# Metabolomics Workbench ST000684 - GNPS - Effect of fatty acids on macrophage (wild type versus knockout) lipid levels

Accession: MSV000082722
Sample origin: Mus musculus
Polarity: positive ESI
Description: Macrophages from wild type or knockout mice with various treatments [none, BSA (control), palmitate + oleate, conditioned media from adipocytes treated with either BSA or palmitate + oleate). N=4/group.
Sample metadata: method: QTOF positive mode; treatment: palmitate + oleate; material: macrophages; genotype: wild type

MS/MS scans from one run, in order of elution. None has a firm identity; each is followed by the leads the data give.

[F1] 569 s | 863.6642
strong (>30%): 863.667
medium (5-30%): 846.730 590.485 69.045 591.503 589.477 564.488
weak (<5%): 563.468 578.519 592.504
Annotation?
By mass alone: 69.045 C3H5N2+.

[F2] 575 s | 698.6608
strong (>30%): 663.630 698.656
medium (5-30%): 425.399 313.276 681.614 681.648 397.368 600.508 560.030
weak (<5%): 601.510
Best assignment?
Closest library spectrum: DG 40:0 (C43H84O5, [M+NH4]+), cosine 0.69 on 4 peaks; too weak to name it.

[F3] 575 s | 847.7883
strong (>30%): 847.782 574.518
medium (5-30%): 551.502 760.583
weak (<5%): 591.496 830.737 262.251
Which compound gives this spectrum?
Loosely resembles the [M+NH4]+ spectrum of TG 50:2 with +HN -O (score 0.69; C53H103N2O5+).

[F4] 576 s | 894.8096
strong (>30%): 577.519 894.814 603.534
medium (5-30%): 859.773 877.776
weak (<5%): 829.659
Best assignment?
Best ion formula, uncertain: C55H108NO7+.
Peaks:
  577.519: C37H69O4+
  859.773: C55H103O6+ (H2O + NH3 lost)
  894.814: precursor

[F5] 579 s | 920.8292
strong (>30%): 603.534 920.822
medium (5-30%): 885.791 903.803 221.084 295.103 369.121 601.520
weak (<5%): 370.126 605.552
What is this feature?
Best ion formula, uncertain: C57H110NO7+.
Peaks:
  603.534: C39H71O4+
  885.791: C57H105O6+ (H2O + NH3 lost)
  903.803: C57H107O7+ (NH3 lost)
  920.822: precursor

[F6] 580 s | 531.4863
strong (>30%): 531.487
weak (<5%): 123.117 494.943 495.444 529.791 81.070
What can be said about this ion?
By mass alone: 123.117 C9H15+, 81.070 C6H9+.

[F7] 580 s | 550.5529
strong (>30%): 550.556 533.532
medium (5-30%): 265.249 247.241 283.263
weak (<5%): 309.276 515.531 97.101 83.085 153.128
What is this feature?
Ranked ion formulas (unconfirmed): C36H72NO2+ 0.79. If C36H72NO2+: fragment formulas: 533.532 C36H69O2+, 283.263 C18H35O2+, 247.241 C18H31+.

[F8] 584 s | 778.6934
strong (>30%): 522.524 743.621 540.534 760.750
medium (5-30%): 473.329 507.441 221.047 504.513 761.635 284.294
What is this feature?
Composition C48H92NO6+; not identified further. Class: Glycerolipids. This scan alone may not settle the call. Confidence 0.93.
Peaks:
  284.294: C18H38NO+
  504.513: C34H66NO+
  507.441: C32H59O4+
  522.524: C34H68NO2+
  540.534: C34H70NO3+

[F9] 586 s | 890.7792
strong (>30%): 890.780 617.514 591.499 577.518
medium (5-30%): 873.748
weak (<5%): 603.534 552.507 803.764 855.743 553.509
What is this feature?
Best ion formula, uncertain: C55H104NO7+.
Peaks:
  577.518: C37H69O4+
  591.499: C37H67O5+
  603.534: C39H71O4+
  617.514: C39H69O5+
  855.743: C55H99O6+ (H2O + NH3 lost)
  873.748: C55H101O7+ (NH3 lost)
  890.780: precursor

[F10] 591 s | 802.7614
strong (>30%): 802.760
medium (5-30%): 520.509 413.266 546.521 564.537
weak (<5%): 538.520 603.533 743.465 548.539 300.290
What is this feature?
Best ion formula, uncertain: C52H100NO4+. Confidence 0.64.
Peaks:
  300.290: C18H38NO2+
  520.509: C34H66NO2+
  538.520: C34H68NO3+
  546.521: C36H68NO2+
  548.539: C36H70NO2+
  564.537: C36H70NO3+
  603.533: C39H71O4+ (C13H29N lost)
  802.760: precursor

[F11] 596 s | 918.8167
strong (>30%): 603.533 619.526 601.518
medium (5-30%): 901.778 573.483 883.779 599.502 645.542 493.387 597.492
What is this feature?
Best ion formula, uncertain: C57H108NO7+.
Peaks:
  493.387: C30H53O5+
  601.518: C39H69O4+
  603.533: C39H71O4+
  619.526: C39H71O5+
  645.542: C41H73O5+
  883.779: C57H103O6+ (H2O + NH3 lost)

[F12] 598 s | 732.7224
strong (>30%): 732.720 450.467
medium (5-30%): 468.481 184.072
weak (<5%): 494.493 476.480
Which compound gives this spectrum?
Ranked ion formulas (unconfirmed): C48H94NO3+ 0.77. If C48H94NO3+: fragments: 494.493 C32H64NO2+, 450.467 C30H60NO+.

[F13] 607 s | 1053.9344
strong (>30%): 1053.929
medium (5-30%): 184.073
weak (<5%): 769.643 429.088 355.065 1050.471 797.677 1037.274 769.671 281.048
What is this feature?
C63H126N2O7P+; most likely C63H125N2O7P as [M+H]+. No structure assigned. This scan alone may not settle the call. Confidence 0.71.
Peaks:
  184.073: C5H15NO4P+
  769.643: C46H90O6P+
  797.677: C48H94O6P+
  1053.929: precursor

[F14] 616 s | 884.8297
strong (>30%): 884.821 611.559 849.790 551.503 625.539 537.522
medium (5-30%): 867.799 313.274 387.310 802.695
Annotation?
Neutral losses: NH3 to 867.799, H2O + NH3 to 849.790.

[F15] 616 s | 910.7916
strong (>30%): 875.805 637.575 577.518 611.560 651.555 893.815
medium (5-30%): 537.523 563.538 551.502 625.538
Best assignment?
Best ion formula, uncertain: C58H104NO6+. Class: Glycerolipids. Confidence 0.83.
Peaks:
  537.523: C35H69O3+
  551.502: C35H67O4+
  563.538: C37H71O3+
  577.518: C37H69O4+
  611.560: C38H75O5+
  625.538: C38H73O6+
  637.575: C40H77O5+
  651.555: C40H75O6+

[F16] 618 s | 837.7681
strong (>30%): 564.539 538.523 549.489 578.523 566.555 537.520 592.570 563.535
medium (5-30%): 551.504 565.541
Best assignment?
Best ion formula, uncertain: C51H101N2O6+. Another ion of the same compound would help confirm this.

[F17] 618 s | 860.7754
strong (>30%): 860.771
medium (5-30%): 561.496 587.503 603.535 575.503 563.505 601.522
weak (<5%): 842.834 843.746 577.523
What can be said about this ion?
Best ion formula, uncertain: C54H102NO6+. This scan alone may not settle the call. Confidence 0.81.
Peaks:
  563.505: C36H67O4+
  575.503: C37H67O4+
  587.503: C38H67O4+
  601.522: C39H69O4+
  603.535: C39H71O4+
  843.746: C54H99O6+ (NH3 lost)
  860.771: precursor

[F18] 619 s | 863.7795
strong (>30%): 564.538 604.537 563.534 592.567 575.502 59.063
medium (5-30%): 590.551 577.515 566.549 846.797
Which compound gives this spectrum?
Best ion formula, uncertain: C53H103N2O6+. Another ion of the same compound would help confirm this. Confidence 0.62.
Peaks:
  564.538: C36H70NO3+
  566.549: C36H72NO3+
  590.551: C38H72NO3+
  592.567: C38H74NO3+

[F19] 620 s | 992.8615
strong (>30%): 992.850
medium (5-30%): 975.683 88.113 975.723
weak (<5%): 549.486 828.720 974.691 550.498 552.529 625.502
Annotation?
Best ion formula, uncertain: C64H114NO6+.

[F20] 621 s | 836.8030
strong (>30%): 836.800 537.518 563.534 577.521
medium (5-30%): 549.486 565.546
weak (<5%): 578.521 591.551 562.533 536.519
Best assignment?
Best ion formula, uncertain: C53H106NO5+. This scan alone may not settle the call.

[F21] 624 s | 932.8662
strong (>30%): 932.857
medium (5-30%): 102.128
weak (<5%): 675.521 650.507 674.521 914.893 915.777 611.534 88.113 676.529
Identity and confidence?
Best ion formula, uncertain: C59H114NO6+. This scan alone may not settle the call. Confidence 0.79.

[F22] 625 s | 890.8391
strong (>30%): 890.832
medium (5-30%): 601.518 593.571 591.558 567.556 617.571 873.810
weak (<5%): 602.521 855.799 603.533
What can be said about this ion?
Neutral losses: NH3 to 873.810, H2O + NH3 to 855.799.

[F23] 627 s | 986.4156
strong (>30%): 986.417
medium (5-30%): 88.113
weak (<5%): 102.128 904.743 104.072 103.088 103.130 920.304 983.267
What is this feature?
By mass alone: 102.128 C6H16N+, 88.113 C5H14N+.

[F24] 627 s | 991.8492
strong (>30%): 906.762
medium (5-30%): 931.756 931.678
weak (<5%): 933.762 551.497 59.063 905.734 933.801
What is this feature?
Best ion formula, uncertain: C63H111N2O6+. Another ion of the same compound would help confirm this. Confidence 0.54.
Peaks:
  931.756: C60H101NO6+•

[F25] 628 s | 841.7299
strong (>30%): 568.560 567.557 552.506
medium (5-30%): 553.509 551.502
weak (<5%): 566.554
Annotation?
Best ion formula, uncertain: C52H98NaO6+. Another ion of the same compound would help confirm this.

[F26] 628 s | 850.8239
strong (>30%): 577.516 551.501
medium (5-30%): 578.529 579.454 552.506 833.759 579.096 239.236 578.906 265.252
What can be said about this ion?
Best ion formula, uncertain: C54H108NO5+.

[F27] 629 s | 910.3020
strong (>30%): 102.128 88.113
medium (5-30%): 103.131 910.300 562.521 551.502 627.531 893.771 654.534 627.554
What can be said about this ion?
By mass alone: 102.128 C6H16N+, 88.113 C5H14N+.

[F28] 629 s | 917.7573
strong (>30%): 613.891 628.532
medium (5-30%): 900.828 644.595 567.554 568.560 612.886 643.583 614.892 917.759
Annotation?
Composition C58H102NaO6+; not identified further. Another ion of the same compound would help confirm this.

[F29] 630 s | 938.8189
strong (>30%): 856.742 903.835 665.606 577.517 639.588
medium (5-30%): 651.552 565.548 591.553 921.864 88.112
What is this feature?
Best ion formula, uncertain: C60H108NO6+. Confidence 0.82.
Peaks:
  577.517: C37H69O4+
  591.553: C42H71O+
  639.588: C40H79O5+
  651.552: C40H75O6+
  665.606: C42H81O5+
  856.742: C54H98NO6+ (C6H10 lost)

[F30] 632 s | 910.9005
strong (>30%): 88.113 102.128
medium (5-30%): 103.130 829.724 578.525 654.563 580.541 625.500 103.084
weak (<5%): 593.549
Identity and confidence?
By mass alone: 102.128 C6H16N+, 88.113 C5H14N+.
